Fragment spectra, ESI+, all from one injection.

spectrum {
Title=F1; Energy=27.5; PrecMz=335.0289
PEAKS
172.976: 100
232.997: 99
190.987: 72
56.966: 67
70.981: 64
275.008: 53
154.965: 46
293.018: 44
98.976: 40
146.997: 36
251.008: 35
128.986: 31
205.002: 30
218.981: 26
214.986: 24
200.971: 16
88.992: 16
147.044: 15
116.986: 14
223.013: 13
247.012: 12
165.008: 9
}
Reads as calcium adduct ion (CaC10H15O10+).

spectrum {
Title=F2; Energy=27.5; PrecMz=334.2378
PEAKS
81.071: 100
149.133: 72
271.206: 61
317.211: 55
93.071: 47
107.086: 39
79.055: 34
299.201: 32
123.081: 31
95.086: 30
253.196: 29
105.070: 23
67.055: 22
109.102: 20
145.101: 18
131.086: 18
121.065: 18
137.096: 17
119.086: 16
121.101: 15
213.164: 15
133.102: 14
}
Likely formula C20H28O3 ([M+NH4]+, ion C20H32NO3+).
Annotated peaks: 317.211 C20H29O3+ (NH3 lost); 299.201 C20H27O2+ (H2O + NH3 lost); 271.206 C19H27O+ (CH5NO2 lost); 253.196 C19H25+ (CH7NO3 lost); 213.164 C16H21+; 149.133 C11H17+; 145.101 C11H13+; 137.096 C9H13O+; 133.102 C10H13+; 131.086 C10H11+; 123.081 C8H11O+; 121.101 C9H13+; 121.065 C8H9O+; 119.086 C9H11+; 109.102 C8H13+; 107.086 C8H11+; 105.070 C8H9+; 95.086 C7H11+; 93.071 C7H9+; 81.071 C6H9+; 79.055 C6H7+; 67.055 C5H7+
Ranked candidates for C20H28O3 [M+NH4]+: CC(C)=CCCC(C)=CCCC1=CCCC2(CC(=O)OC2=O)C1: 15%; CC(C)=CCCC(C)=CCCC1=CCC2(CC1)CC(=O)OC2=O: 12%; something else: 73%

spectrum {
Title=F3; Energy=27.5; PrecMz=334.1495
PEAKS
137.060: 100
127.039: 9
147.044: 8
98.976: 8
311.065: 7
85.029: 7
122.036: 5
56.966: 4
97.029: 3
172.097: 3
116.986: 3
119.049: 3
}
[M+NH4]+ of C14H20O8; a weak lead is 2-Hydroxy-4-(2-hydroxyethyl)phenyl-beta-D-glucopyranoside, OCCc1ccc(OC2OC(CO)C(O)C(O)C2O)c(O)c1 or something close to it.
Annotated peaks: 147.044 C9H7O2+; 137.060 C8H9O2+; 127.039 C6H7O3+; 85.029 C4H5O2+
Ranked candidates for C14H20O8 [M+NH4]+: 2-Hydroxy-4-(2-hydroxyethyl)phenyl-beta-D-glucopyranoside, OCCc1ccc(OC2OC(CO)C(O)C(O)C2O)c(O)c1: 10%; Hydroxytyrosol 1-O-glucoside, OCC1OC(OCCc2ccc(O)c(O)c2)C(O)C(O)C1O: 8%; Cimidahurinine, OCCc1ccc(O)c(OC2OC(CO)C(O)C(O)C2O)c1: 5%; something else: 77%

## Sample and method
Species named by the depositors: Biancaea decapetala
Acquired on: Q Exactive
Dataset: Reference metabolome of Biancaea decapetala, several tissues, redundant spectra removed
